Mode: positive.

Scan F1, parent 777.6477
184.073 999 C5H15NO4P+
777.648 146 C43H90N2O7P+ precursor
185.076 81
168.077 31
ID: A weak lead: PC O-35:1, C43H86NO7P, [M+NH4]+. This scan alone may not settle the call. (p = 0.66). Elutes at 9.4 min.

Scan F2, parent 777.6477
184.073 999 C5H15NO4P+
777.646 114 C43H90N2O7P+ precursor
168.077 81 C5H15NO3P+
185.078 53
125.001 23
ID: A weak lead: PC O-35:1, C43H86NO7P, [M+NH4]+. This scan alone may not settle the call. (p = 0.67). Elutes at 9.5 min.

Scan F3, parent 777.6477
184.073 999 C5H15NO4P+
86.096 350 C5H12N+
124.999 146 C2H6O4P+
168.077 92 C5H15NO3P+
60.081 87 C3H10N+
185.077 59
166.063 55 C5H13NO3P+
67.053 33
ID: A weak lead: PC O-35:1, C43H86NO7P, [M+NH4]+. (p = 0.68). Elutes at 9.5 min.

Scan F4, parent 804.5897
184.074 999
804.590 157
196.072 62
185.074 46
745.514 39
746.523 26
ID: Ion formula probably C45H84NNaO7P+. Likely class: Glycerophospholipids. (p = 0.81). Elutes at 9.5 min.

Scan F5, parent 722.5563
560.502 999 C36H66NO3+
257.226 970 C19H29+
722.556 854 C42H76NO8+ precursor
542.491 585 C36H64NO2+
275.238 477 C19H31O+
382.329 462 C23H44NO3+
286.273 374 C17H36NO2+
561.508 352
274.252 317 C19H32N+
109.101 272 C8H13+
95.084 264 C7H11+
328.283 253 C19H38NO3+
60.045 233 C2H6NO+
543.500 221
258.231 198
179.178 190 C13H23+
271.240 181 C20H31+
289.251 181 C20H33O+
193.196 149
231.209 142 C17H27+
215.178 135 C16H23+
272.255 128
ID: A weak lead: HexCer 36:4;O2, C42H75NO8, [M+H]+. (p = 0.58). Elutes at 9.5 min.

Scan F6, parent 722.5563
81.070 999 C6H9+
257.226 919 C19H29+
95.085 645 C7H11+
274.252 602 C19H32N+
60.045 571 C2H6NO+
179.179 487 C13H23+
145.100 415 C11H13+
133.100 364 C10H13+
258.229 300
147.114 300
93.070 275 C7H9+
96.082 247
79.054 239 C6H7+
163.148 199 C12H19+
67.055 197 C5H7+
135.116 196 C10H15+
107.086 194 C8H11+
271.242 188 C20H31+
206.196 175
123.116 170 C9H15+
57.070 168 C4H9+
272.243 161
ID: Probably HexCer 36:3;O3, C42H77NO9, as [M+H-H2O]+. (p = 0.84). Elutes at 9.5 min.

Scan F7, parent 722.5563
81.070 999 C6H9+
95.085 464 C7H11+
60.045 287 C2H6NO+
109.100 249
131.085 220 C10H11+
55.054 181 C4H7+
85.029 176 C4H5O2+
173.134 173
105.070 162 C8H9+
93.069 133 C7H9+
69.070 132 C5H9+
145.102 121
133.103 113
147.116 112 C11H15+
97.102 112
107.085 111 C8H11+
257.226 108 C19H29+
96.088 100
119.086 99
57.072 93
215.177 77
260.235 76 C18H30N+
ID: Ion formula probably C42H76NO8+. (p = 0.77). Elutes at 9.5 min.

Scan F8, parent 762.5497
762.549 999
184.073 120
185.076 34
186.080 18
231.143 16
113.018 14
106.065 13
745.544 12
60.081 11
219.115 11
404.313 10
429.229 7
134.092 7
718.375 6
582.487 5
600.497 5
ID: By mass alone: 106.065 C7H8N+, 60.081 C3H10N+. Elutes at 9.5 min.

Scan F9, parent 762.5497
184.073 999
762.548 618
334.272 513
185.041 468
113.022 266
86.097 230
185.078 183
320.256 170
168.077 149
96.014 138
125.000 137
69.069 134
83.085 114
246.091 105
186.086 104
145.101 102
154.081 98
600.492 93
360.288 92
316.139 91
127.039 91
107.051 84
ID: By mass alone: 145.101 C11H13+, 127.039 C6H7O3+, 86.097 C5H12N+, 83.085 C6H11+, 69.069 C5H9+. Elutes at 9.5 min.

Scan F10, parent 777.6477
184.073 999 C5H15NO4P+
185.077 113
777.650 106 C43H90N2O7P+ precursor
168.076 42
124.999 21
ID: Probably PC O-35:1, C43H86NO7P, as [M+NH4]+. (p = 0.71). Elutes at 9.5 min.

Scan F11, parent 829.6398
829.638 999 C44H91N2NaO8P+ precursor
184.073 213
773.491 177
770.552 122
146.980 108
528.340 103 C26H52NNaO6P+
771.569 94
104.106 81
691.869 77
288.077 73
646.571 71
772.524 68
57.071 56
650.521 42 C37H74NNaO4P+
168.078 39
762.552 37
773.266 33
625.550 32
609.471 25
774.541 23
173.041 22
773.546 17
ID: Composition C44H91N2NaO8P+; not identified further. This scan alone may not settle the call. (p = 0.94). Elutes at 9.5 min.

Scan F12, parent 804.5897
184.073 999
804.590 347 C45H84NNaO7P+ precursor
745.511 87 C42H75NaO7P+ (C3H9N lost)
196.073 79
746.516 47
104.105 31
584.757 23
86.097 20
ID: Ion formula probably C45H84NNaO7P+. Likely class: Glycerophospholipids. (p = 0.81). Elutes at 9.6 min.

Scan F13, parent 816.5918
816.587 999 C46H84NNaO7P+ precursor
184.074 263
757.511 248 C43H75NaO7P+ (C3H9N lost)
758.517 122
759.524 61 C43H77NaO7P+ (C3H7N lost)
86.097 57 C5H12N+
57.070 35 C4H9+
611.535 34
634.516 32
633.519 31
146.981 28 C2H5NaO4P+
57.033 26 C3H5O+
185.076 21
760.522 20
123.116 20 C9H15+
235.144 20
98.103 19
612.531 18
85.100 18 C6H13+
761.485 18
71.086 16 C5H11+
168.078 13
ID: Ion formula probably C46H84NNaO7P+. Likely class: Glycerophospholipids. (p = 0.66). Elutes at 9.6 min.

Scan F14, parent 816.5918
816.588 999 C46H84NNaO7P+ precursor
184.073 259
757.512 238 C43H75NaO7P+ (C3H9N lost)
86.097 137 C5H12N+
758.517 122 C43H76NaO7P+•
71.087 50
85.101 35 C6H13+
633.526 34
760.532 29 C43H78NaO7P+•
146.984 28 C4H4O4P+
546.253 22
759.518 22
191.174 19
634.550 17
611.540 17
761.521 17
89.041 15
750.514 15
661.451 15 C37H67NaO6P+
547.467 14 C33H64NaO4+
652.101 13
83.084 13
ID: Ion formula probably C46H84NNaO7P+. Likely class: Glycerophospholipids. (p = 0.66). Elutes at 9.6 min.

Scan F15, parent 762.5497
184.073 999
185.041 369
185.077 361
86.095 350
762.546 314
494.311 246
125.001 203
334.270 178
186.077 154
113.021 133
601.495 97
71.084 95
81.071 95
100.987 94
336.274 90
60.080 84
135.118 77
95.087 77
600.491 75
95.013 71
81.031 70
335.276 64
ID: By mass alone: 95.013 C5H3O2+, 86.095 C5H12N+, 60.080 C3H10N+. Elutes at 9.6 min.

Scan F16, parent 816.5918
816.587 999 C46H84NNaO7P+ precursor
184.073 376
757.512 190 C43H75NaO7P+ (C3H9N lost)
758.511 133 C42H74NNaO7P+ (C4H10 lost)
86.095 96 C5H12N+
759.530 68
633.529 52
85.102 49 C6H13+
71.086 45 C5H11+
57.033 35 C3H5O+
532.334 28 C25H52NNaO7P+
764.521 27
760.529 27
614.550 25 C40H72NO3+
563.382 24
636.192 23
339.193 23
761.520 22
341.264 21 C18H38NaO4+
89.040 20
483.340 19
677.560 15
ID: Ion formula probably C46H84NNaO7P+. Likely class: Glycerophospholipids. (p = 0.66). Elutes at 9.6 min.

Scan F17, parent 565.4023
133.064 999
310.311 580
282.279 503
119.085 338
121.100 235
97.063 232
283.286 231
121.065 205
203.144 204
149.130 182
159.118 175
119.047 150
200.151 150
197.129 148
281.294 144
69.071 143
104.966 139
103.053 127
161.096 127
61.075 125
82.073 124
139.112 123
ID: [M+H]+ of C40H52O2; a weak lead is Canthaxanthin (Euglenanone), CC(C=CC=C(C)C=CC1=C(C)C(=O)CCC1(C)C)=CC=CC=C(C)C=CC=C(C)C=CC1=C(C)C(=O)CCC1(C)C or something close to it. Elutes at 9.7 min.

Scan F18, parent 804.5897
184.073 999 C5H15NO4P+
86.096 360 C5H12N+
125.001 138
57.070 103 C4H9+
146.982 83
60.081 73 C3H10N+
98.097 53 C6H12N+
71.085 48 C5H11+
71.073 44
85.101 36
185.077 36
196.072 26
ID: Ion formula probably C47H83NO7P+. Elutes at 9.7 min.

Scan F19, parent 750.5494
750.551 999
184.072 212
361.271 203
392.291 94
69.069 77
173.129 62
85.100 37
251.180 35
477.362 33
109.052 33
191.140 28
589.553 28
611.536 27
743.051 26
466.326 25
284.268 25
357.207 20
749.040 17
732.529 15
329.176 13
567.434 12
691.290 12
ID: By mass alone: 85.100 C6H13+, 69.069 C5H9+. Elutes at 9.7 min.

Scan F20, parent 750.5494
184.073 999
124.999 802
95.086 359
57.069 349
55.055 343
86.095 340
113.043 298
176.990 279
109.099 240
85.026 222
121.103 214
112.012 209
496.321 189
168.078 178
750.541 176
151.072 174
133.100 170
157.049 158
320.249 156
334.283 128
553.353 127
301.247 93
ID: By mass alone: 133.100 C10H13+, 95.086 C7H11+, 86.095 C5H12N+, 57.069 C4H9+, 55.055 C4H7+. Tentative formulas, best first: C41H77NNaO9+, score 0.12. Elutes at 9.7 min.

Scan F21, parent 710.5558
262.252 999 C18H32N+
263.256 520
81.070 468 C6H9+
276.270 330
184.074 292 C12H10NO+
96.080 245 C6H10N+
277.271 202
85.028 188 C4H5O2+
338.300 176
333.184 173 C23H25O2+
107.085 153 C8H11+
186.078 151
69.070 149 C5H9+
341.301 148
94.065 143 C6H8N+
262.873 139
408.347 137 C25H46NO3+
147.116 132 C11H15+
530.495 118 C35H64NO2+
303.271 112
95.084 108
278.284 108 C19H36N+
ID: Probably HexCer 35:3;O2, C41H75NO8, as [M+H]+. (p = 0.75). Elutes at 9.7 min.

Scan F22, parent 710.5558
85.028 999 C4H5O2+
97.101 646 C7H13+
69.069 520 C5H9+
67.054 469 C5H7+
81.069 432 C6H9+
276.269 413 C19H34N+
262.255 392
93.069 385 C7H9+
149.134 354
179.082 324
149.117 322 C7H17O3+
74.071 321
95.073 315
83.085 290 C6H11+
57.071 283
81.034 281 C5H5O+
68.061 281
109.064 271 C7H9O+
193.023 261
111.115 257
143.086 253 C11H11+
136.109 224
ID: Ion formula probably C41H76NO8+. (p = 0.84). Elutes at 9.7 min.

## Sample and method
Organism or sample type: Tunicata
MS platform: 6545 Q-TOF LC/MS
Preparation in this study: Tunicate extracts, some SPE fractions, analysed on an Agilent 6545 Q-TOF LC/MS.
Material: tunicate
Method: Agilent 6545 Q-TOF LC/MS
Title: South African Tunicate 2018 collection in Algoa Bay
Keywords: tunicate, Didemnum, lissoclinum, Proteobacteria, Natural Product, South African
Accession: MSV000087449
